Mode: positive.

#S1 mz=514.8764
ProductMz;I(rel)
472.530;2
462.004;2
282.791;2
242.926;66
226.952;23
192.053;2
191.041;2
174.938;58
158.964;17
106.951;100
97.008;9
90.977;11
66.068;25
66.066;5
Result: Likely inorganic or metal-containing ion. Confidence 0.80. tR 1961 s. CE 27.5.

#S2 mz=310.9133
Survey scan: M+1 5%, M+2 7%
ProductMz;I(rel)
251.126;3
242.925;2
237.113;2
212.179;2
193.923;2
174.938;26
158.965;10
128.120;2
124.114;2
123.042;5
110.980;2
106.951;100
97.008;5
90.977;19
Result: Likely inorganic or metal-containing ion. Confidence 0.80. tR 1962 s. CE 27.5.

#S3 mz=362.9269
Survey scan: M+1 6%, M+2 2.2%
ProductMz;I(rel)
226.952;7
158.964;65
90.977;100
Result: Likely salt cluster ion: C5H5O10Na6+. Confidence 0.94. tR 1962 s. CE 27.5.

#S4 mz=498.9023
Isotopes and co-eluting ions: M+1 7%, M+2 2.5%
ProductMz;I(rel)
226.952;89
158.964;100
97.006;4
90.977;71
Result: Likely salt cluster ion: C7H3O10F6Na6+. Confidence 0.96. tR 1962 s. CE 27.5.

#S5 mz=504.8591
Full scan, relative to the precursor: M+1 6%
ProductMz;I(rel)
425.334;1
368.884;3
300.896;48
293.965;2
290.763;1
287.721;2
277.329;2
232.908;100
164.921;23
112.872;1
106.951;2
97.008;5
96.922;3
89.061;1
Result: Likely inorganic or metal-containing ion. Confidence 0.80. tR 1963 s. CE 27.5.

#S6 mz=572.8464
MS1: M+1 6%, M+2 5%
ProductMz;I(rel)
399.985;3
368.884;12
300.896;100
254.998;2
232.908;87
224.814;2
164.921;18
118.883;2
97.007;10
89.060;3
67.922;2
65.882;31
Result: Likely inorganic or metal-containing ion. Confidence 0.80. tR 1963 s. CE 27.5.

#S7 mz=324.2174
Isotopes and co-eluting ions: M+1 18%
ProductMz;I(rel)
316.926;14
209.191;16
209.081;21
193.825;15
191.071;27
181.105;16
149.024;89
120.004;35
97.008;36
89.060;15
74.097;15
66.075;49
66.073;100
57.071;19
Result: Tentative composition C18H30NO4+. Much of the strong signal is not assigned to this ion. tR 1964 s. CE 27.5.

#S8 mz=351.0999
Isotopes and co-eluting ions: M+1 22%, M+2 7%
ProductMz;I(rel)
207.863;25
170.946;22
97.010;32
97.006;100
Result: [M+K]+ of C19H20O4; probably Benzyl butyl phthalate, CCCCOC(=O)c1ccccc1C(=O)OCc1ccccc1 or a near isomer. Another ion of the same compound would help confirm this. Confidence 0.74. tR 1964 s. CE 27.5.
Assigned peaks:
  97.006 C3H6KO+

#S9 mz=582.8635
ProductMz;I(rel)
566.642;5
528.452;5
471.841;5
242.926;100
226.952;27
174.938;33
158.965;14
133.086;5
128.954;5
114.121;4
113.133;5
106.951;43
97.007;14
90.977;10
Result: Likely inorganic or metal-containing ion. Confidence 0.80. tR 1964 s. CE 27.5.

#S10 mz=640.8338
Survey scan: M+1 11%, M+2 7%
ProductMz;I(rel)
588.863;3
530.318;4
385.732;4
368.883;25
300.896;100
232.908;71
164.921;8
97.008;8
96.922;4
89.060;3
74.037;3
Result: Likely inorganic or metal-containing ion. Confidence 0.80. tR 1964 s. CE 27.5.

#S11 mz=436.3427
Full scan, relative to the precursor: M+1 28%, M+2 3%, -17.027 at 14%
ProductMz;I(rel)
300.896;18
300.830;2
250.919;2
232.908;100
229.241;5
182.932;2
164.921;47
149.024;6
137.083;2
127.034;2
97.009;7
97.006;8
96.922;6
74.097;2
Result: Tentative composition C26H46NO4+. This spectrum alone may not be enough to confirm it. Much of the strong signal is not assigned to this ion. tR 1966 s. CE 27.5.

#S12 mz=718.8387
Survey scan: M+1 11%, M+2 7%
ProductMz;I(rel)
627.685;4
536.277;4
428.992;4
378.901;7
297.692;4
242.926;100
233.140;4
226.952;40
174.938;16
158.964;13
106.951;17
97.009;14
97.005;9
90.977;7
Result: Likely salt cluster ion: C10H10O20Na10K+. Confidence 0.83. tR 1966 s. CE 27.5.

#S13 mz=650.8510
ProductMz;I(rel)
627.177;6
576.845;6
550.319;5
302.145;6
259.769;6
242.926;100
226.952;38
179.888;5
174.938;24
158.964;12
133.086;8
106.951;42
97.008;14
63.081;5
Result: Likely inorganic or metal-containing ion. Confidence 0.80. tR 1967 s. CE 27.5.

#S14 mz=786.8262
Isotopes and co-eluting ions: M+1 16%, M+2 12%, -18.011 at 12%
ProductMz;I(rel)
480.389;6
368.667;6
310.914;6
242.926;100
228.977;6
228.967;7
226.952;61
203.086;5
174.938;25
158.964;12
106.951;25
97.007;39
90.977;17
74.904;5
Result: Likely salt cluster ion: C11H7O18F6Na9K+. Confidence 0.91. tR 1967 s. CE 27.5.

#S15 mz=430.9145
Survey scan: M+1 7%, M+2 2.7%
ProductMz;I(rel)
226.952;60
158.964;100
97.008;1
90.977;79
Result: Likely salt cluster ion: C6H6O12Na7+. Confidence 0.84. tR 1967 s. CE 27.5.

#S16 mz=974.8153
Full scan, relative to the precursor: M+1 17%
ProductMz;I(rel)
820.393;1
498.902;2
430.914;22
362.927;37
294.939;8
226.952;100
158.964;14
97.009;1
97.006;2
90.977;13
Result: Likely salt cluster ion: C14H10O24F6Na13+. Confidence 0.88. tR 1968 s. CE 27.5.

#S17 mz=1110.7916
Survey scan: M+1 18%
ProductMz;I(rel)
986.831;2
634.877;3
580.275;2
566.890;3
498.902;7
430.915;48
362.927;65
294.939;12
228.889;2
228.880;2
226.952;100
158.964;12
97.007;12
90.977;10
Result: Likely salt cluster ion: C16H12O28F6Na15+. Confidence 0.89. tR 1969 s. CE 27.5.

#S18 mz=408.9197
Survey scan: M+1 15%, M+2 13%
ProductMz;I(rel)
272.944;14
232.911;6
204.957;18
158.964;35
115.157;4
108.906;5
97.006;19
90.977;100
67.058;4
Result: Likely inorganic or metal-containing ion. Confidence 0.80. tR 1972 s. CE 27.5.

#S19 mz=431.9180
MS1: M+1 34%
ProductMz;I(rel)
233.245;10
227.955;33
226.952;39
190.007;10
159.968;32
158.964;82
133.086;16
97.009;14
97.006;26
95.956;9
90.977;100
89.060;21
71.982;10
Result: Likely inorganic or metal-containing ion. Confidence 0.80. tR 1972 s. CE 27.5.

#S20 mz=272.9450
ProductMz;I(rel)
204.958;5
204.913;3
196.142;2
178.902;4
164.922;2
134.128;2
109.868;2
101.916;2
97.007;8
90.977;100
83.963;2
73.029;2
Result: Likely inorganic or metal-containing ion. Confidence 0.80. The spectrum may be mixed. tR 1975 s. CE 27.5.

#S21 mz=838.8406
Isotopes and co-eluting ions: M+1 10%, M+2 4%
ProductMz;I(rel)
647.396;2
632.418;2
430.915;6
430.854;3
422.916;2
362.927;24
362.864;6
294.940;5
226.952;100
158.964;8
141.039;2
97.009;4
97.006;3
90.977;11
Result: Likely salt cluster ion: C12H12O24Na13+. This scan alone may not settle the call. Confidence 0.79. tR 1976 s. CE 27.5.

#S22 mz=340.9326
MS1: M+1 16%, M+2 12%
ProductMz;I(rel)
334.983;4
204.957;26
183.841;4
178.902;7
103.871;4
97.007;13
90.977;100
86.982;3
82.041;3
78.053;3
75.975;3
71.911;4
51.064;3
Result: Likely inorganic or metal-containing ion. Confidence 0.80. tR 1977 s. CE 27.5.

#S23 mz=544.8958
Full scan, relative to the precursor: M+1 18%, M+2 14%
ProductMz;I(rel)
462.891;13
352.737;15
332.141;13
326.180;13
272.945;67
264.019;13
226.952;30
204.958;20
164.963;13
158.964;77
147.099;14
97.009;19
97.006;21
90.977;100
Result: Likely inorganic or metal-containing ion. Confidence 0.80. tR 1977 s. CE 27.5.

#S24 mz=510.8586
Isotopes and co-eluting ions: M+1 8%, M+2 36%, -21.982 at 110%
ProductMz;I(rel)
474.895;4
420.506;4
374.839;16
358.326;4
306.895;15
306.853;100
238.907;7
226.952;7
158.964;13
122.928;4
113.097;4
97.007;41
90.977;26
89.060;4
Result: Likely inorganic or metal-containing ion. Confidence 0.80. tR 1978 s. CE 27.5.

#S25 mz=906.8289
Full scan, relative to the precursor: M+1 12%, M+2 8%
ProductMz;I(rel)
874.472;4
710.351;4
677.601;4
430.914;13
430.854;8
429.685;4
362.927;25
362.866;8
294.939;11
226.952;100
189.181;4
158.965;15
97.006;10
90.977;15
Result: Likely salt cluster ion: C13H9O22F6Na12+. Confidence 0.81. tR 1978 s. CE 27.5.

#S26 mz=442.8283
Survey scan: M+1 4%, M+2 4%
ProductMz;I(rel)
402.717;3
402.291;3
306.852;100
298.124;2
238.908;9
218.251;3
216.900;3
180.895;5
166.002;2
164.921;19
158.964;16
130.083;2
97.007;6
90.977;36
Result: Likely inorganic or metal-containing ion. Confidence 0.80. tR 1979 s. CE 27.5.

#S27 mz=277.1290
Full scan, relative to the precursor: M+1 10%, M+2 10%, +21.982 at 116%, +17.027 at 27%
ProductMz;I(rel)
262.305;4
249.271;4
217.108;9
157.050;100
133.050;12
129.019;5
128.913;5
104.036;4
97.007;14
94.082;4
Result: [M+H]+ of C12H20O7, probably Triethyl citrate, CCOC(=O)CC(O)(CC(=O)OCC)C(=O)OCC. Confidence 0.84. tR 1980 s. CE 27.5.
Assigned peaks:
  129.019 C5H5O4+
  133.050 C5H9O4+
  157.050 C7H9O4+
  217.108 C10H17O5+ (C2H4O2 lost)
Chance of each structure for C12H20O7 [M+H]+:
  Triethyl citrate, CCOC(=O)CC(O)(CC(=O)OCC)C(=O)OCC: 84%
  not listed: 16%

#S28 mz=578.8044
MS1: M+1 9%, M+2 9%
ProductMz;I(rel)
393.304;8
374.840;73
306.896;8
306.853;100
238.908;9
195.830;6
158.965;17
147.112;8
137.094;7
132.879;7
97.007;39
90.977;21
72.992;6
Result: Likely inorganic or metal-containing ion. Confidence 0.80. tR 1980 s. CE 27.5.

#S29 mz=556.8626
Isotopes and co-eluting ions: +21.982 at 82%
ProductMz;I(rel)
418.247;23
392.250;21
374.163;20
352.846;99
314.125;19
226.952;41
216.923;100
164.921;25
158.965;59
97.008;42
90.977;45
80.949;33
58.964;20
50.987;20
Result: Likely inorganic or metal-containing ion. Confidence 0.65. tR 1980 s. CE 27.5.

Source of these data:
Organism or sample type: Homo sapiens
Acquired on: Thermo Q Exactive Orbitrap
Sample metadata: extract: ACN phase; time: day 19; method: ACN phase; reversed phase C18; positive mode; strain: TERT-hWA; material: Adipocyte spheroids; treatment: adipogenic differentiation cocktail
Dataset: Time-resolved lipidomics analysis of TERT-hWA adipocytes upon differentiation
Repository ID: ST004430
